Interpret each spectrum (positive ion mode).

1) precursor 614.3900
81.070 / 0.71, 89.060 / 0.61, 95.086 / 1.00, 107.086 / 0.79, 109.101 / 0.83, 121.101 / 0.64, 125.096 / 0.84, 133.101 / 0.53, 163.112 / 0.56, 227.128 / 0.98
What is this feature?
Small ions: 133.101 C10H13+, 109.101 C8H13+, 107.086 C8H11+, 95.086 C7H11+, 89.060 C4H9O2+, 81.070 C6H9+. Often a marker: 89.060 (polyethylene glycol unit); isomers are possible. Tentative formulas, best first: C32H56NO10+ (score 0.24, explains 100%). RT 247 s.

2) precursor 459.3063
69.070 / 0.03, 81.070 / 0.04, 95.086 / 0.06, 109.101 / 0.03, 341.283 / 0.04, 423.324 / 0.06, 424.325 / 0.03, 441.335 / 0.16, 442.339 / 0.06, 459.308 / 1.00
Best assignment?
Small ions: 109.101 C8H13+, 95.086 C7H11+, 81.070 C6H9+, 69.070 C5H9+. RT 309 s.

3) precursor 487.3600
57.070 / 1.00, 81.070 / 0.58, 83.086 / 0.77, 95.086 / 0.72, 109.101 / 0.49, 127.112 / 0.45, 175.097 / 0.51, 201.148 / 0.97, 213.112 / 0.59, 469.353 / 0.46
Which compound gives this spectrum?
Tentative formulas, best first: C27H51O7+ (score 0.64, explains 100%); C25H52NaO7+ (score 0.13, explains 95%). The first would be C27H50O7 as [M+H]+. Under C27H51O7+: peaks explained: 469.353 C27H49O6+, 213.112 C11H17O4+, 201.148 C11H21O3+, 175.097 C8H15O4+, 127.112 C8H15O+, 109.101 C8H13+, 95.086 C7H11+, 83.086 C6H11+, 81.070 C6H9+, 57.070 C4H9+. RT 316 s.

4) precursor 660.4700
57.070 / 0.39 = C4H9+, 59.050 / 0.52 = C3H7O+, 83.086 / 0.53 = C6H11+, 125.096 / 0.45, 143.071 / 0.40 = C7H11O3+, 189.112 / 0.38 = C9H17O4+, 213.112 / 0.72 = C11H17O4+, 227.128 / 1.00 = C12H19O4+, 369.191 / 0.47, 387.202 / 0.45 = C19H31O8+
Which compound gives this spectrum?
Best ion formula, uncertain: C35H66NO10+. RT 324 s.

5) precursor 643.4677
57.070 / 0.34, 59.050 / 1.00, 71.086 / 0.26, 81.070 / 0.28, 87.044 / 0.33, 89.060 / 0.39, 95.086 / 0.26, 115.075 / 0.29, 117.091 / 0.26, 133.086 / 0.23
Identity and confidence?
Small ions: 95.086 C7H11+, 89.060 C4H9O2+, 87.044 C4H7O2+, 81.070 C6H9+, 71.086 C5H11+, 59.050 C3H7O+, 57.070 C4H9+. Often a marker: 89.060 (polyethylene glycol unit); isomers are possible. RT 329 s.

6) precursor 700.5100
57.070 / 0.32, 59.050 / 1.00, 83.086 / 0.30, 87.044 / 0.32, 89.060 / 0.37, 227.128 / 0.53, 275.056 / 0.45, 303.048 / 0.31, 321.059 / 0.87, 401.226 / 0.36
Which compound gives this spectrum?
Small ions: 89.060 C4H9O2+, 87.044 C4H7O2+, 83.086 C6H11+, 59.050 C3H7O+, 57.070 C4H9+. Often a marker: 89.060 (polyethylene glycol unit); isomers are possible. RT 330 s.

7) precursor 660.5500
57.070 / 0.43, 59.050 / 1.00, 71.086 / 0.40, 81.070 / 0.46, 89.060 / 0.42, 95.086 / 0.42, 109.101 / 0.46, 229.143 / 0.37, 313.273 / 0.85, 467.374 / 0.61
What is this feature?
Small ions: 109.101 C8H13+, 95.086 C7H11+, 89.060 C4H9O2+, 81.070 C6H9+, 71.086 C5H11+, 59.050 C3H7O+, 57.070 C4H9+. Often a marker: 89.060 (polyethylene glycol unit); isomers are possible. RT 332 s.

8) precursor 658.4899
57.070 / 0.30 = C4H9+, 59.050 / 0.37 = C3H7O+, 71.086 / 0.23 = C5H11+, 81.070 / 0.35 = C6H9+, 89.060 / 0.23, 95.086 / 0.39 = C7H11+, 101.060 / 1.00 = C5H9O2+, 123.080 / 0.54, 313.273 / 0.65 = C19H37O3+, 385.223 / 0.22 = C20H33O7+
What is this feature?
Best ion formula, uncertain: C36H68NO9+. RT 335 s.

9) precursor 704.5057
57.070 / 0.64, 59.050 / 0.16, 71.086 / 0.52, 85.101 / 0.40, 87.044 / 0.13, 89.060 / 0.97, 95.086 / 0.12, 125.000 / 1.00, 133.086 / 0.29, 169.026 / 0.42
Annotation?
Small ions: 95.086 C7H11+, 89.060 C4H9O2+, 87.044 C4H7O2+, 85.101 C6H13+, 71.086 C5H11+, 59.050 C3H7O+, 57.070 C4H9+. Often a marker: 89.060 (polyethylene glycol unit); isomers are possible. Tentative formulas, best first: C39H71NNaO8+ (score 0.09, explains 94%). RT 348 s.

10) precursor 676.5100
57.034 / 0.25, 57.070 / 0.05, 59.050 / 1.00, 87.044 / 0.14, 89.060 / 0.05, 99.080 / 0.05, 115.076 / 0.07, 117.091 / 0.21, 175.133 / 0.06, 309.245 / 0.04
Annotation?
Small ions: 89.060 C4H9O2+, 87.044 C4H7O2+, 59.050 C3H7O+, 57.034 C3H5O+. Tentative formulas, best first: C40H70NO7+ (score 0.12, explains 90%). RT 352 s.

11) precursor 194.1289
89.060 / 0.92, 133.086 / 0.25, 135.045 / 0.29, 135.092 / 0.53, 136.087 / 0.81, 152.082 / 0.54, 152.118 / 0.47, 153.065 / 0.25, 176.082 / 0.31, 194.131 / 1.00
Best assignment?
Mass differences fit C2H2O to 152.118, C3H6 to 152.082. RT 405 s.

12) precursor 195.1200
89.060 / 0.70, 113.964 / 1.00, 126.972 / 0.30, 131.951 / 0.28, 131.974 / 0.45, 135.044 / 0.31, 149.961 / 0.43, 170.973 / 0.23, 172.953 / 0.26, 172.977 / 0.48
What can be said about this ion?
Unassigned. RT 485 s.

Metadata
Sample origin: Homo sapiens
MS platform: Q Exactive
Material: arm skin swab
Extract: ethanol-water (9:1)
Time: day 6
Method: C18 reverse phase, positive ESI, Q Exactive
